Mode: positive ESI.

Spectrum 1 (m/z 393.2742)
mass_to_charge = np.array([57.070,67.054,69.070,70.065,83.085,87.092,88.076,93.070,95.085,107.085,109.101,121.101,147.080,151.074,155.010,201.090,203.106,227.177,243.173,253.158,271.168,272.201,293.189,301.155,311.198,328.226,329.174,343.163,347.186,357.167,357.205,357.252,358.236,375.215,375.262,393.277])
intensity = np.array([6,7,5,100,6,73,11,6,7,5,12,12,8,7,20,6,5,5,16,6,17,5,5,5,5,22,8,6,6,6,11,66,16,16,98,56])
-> Ion C22H37N2O4+, likely [M+H]+ of C22H36N2O4; structure open. (p = 0.82). Observed at 12.3 min.
Assigned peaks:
  57.070 C4H9+
  67.054 C5H7+
  69.070 C5H9+
  70.065 C4H8N+
  83.085 C6H11+
  87.092 C4H11N2+
  88.076 C4H10NO+
  93.070 C7H9+
  95.085 C7H11+
  107.085 C8H11+
  109.101 C8H13+
  121.101 C9H13+
  147.080 C10H11O+
  151.074 C9H11O2+
  201.090 C13H13O2+
  203.106 C13H15O2+
  243.173 C17H23O+
  272.201 C18H26NO+
  293.189 C21H25O+
  328.226 C21H30NO2+
  358.236 C22H32NO3+
  393.277 C22H37N2O4+ (precursor)

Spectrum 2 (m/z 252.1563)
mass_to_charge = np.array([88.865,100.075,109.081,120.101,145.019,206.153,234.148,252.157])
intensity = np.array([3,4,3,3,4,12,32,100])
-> Composition C12H23NNaO3+; not identified further. This ion alone may not settle the call. Observed at 12.4 min.

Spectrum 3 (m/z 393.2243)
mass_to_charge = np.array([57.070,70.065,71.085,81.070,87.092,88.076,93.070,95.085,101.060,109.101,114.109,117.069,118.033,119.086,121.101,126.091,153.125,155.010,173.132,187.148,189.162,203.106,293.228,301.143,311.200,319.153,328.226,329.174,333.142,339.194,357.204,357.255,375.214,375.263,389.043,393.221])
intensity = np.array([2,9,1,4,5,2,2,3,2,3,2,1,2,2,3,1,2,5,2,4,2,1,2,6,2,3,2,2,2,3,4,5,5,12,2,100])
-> Precursor loses H2O to 375.214, 2 H2O to 357.204, 3 H2O to 339.194. Low-mass fragments fit 173.132 C13H17+, 126.091 C7H12NO+, 121.101 C9H13+, 117.069 C9H9+, 109.101 C8H13+, 101.060 C5H9O2+, 95.085 C7H11+, 93.070 C7H9+, 88.076 C4H10NO+, 87.092 C4H11N2+, 81.070 C6H9+, 71.085 C5H11+, 70.065 C4H8N+, 57.070 C4H9+. Commonly read as 70.065 (proline immonium), though other structures fit. Observed at 12.4 min.

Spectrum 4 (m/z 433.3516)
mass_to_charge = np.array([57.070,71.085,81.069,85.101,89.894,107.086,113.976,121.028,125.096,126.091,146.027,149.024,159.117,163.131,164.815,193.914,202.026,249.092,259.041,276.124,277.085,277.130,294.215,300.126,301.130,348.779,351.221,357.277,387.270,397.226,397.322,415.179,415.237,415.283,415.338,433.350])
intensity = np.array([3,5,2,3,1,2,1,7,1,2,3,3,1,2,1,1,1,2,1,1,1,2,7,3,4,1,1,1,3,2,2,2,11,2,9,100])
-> Low-mass fragments fit 159.117 C12H15+, 126.091 C7H12NO+, 125.096 C8H13O+, 107.086 C8H11+, 85.101 C6H13+, 81.069 C6H9+, 71.085 C5H11+, 57.070 C4H9+. Observed at 12.4 min.

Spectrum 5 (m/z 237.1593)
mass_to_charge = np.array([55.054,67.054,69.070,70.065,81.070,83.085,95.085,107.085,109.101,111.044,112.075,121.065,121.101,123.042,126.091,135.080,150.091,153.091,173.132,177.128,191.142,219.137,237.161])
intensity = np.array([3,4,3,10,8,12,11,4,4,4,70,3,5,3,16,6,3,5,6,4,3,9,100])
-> Formula candidates: C13H21N2O2+ (91% of fragment height). The first would be C13H20N2O2 as [M+H]+. If C13H21N2O2+: fragment formulas: 177.128 C12H17O+, 153.091 C9H13O2+, 150.091 C9H12NO+, 135.080 C9H11O+, 126.091 C7H12NO+, 121.101 C9H13+, 121.065 C8H9O+, 112.075 C6H10NO+, 111.044 C6H7O2+, 109.101 C8H13+, 107.085 C8H11+, 95.085 C7H11+, 83.085 C6H11+, 81.070 C6H9+, 70.065 C4H8N+, 69.070 C5H9+, 67.054 C5H7+, 55.054 C4H7+. Observed at 12.4 min.

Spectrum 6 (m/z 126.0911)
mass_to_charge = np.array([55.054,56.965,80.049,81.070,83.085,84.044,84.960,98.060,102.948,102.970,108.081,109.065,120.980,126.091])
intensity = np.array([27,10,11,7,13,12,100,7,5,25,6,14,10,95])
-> Composition C7H12NO+; not identified further. Observed at 12.6 min.

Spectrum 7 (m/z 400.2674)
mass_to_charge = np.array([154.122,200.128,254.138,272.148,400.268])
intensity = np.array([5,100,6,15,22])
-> Formula candidates: C21H38NO6+ (85% of fragment height). Observed at 12.6 min.

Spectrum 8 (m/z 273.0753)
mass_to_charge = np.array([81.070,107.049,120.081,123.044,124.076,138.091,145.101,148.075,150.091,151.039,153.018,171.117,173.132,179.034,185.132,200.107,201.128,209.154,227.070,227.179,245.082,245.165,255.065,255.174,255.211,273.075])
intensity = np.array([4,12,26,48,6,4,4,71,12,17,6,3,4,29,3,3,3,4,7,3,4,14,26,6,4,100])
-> Precursor loses H2O to 255.065. Low-mass fragments fit 138.091 C8H12NO+, 124.076 C7H10NO+, 123.044 C7H7O2+, 120.081 C8H10N+, 107.049 C7H7O+. Commonly read as 120.081 (phenylalanine immonium), though other structures fit. Observed at 12.7 min.

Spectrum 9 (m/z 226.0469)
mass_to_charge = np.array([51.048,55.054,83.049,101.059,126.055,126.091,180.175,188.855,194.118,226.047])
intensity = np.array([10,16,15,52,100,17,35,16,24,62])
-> Low-mass fragments fit 126.055 C6H8NO2+, 101.059 C5H9O2+, 83.049 C5H7O+, 55.054 C4H7+. Observed at 12.7 min.

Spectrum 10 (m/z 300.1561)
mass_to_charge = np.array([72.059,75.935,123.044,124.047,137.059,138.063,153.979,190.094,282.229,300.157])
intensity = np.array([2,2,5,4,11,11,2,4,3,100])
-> Composition C16H23NNaO3+; not identified further. This ion alone may not settle the call. Observed at 12.9 min.

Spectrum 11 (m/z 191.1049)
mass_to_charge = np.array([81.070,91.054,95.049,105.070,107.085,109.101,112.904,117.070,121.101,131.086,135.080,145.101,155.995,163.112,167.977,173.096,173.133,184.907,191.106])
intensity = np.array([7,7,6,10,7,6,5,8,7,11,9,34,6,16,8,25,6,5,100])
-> Low-mass fragments fit 163.112 C11H15O+, 145.101 C11H13+, 135.080 C9H11O+, 131.086 C10H11+, 121.101 C9H13+, 117.070 C9H9+, 109.101 C8H13+, 107.085 C8H11+, 105.070 C8H9+, 95.049 C6H7O+, 91.054 C7H7+, 81.070 C6H9+. Commonly read as 91.054 (benzyl or tropylium), though other structures fit. Observed at 12.9 min.

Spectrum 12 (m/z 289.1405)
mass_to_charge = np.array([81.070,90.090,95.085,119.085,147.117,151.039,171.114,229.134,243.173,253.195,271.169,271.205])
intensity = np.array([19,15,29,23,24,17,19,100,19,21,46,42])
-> Best ion formula, uncertain: C15H22NaO4+. This ion alone may not settle the call. Observed at 13.0 min.

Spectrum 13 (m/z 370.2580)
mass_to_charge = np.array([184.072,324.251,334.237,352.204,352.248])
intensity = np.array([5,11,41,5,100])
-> Ion C20H36NO5+, likely [M+H]+ of C20H35NO5; structure open. (p = 0.82). Observed at 13.1 min.
Assigned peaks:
  334.237 C20H32NO3+
  352.248 C20H34NO4+

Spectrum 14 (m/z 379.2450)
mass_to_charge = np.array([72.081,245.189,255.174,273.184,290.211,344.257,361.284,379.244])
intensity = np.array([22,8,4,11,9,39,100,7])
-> Best ion formula, uncertain: C20H36NaO5+. This spectrum alone may not be enough to confirm it. Much of the strong signal is not assigned to this ion. Observed at 13.1 min.

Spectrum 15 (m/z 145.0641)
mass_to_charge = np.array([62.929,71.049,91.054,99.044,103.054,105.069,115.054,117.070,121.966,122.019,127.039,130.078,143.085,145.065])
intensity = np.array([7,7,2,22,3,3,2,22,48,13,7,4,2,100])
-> Composition C10H9O+; not identified further. Observed at 13.1 min.

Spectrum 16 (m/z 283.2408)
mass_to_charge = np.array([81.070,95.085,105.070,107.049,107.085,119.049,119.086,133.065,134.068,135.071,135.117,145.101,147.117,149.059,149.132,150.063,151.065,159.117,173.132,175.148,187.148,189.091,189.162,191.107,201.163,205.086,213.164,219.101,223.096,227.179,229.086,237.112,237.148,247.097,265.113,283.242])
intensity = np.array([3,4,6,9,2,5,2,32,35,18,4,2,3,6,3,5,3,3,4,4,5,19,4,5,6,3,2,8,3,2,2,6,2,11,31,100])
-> Best ion formula, uncertain: C21H31+. This scan alone may not settle the call. Observed at 13.1 min.

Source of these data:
Species: Homo sapiens
Preparation in this study: UHPLC-MS/MS on Vanquish with Q-Exactive Orbitrap, positive polarity, data-dependent MS2 with different intensity/exclusion settings (IE0, IE1, IE2); pooled reference materials.
Sample metadata: treatment: vegan diet; material: stool; method: LC-MS/MS positive, data-dependent MS2 setting IE2; extract: wet
Study: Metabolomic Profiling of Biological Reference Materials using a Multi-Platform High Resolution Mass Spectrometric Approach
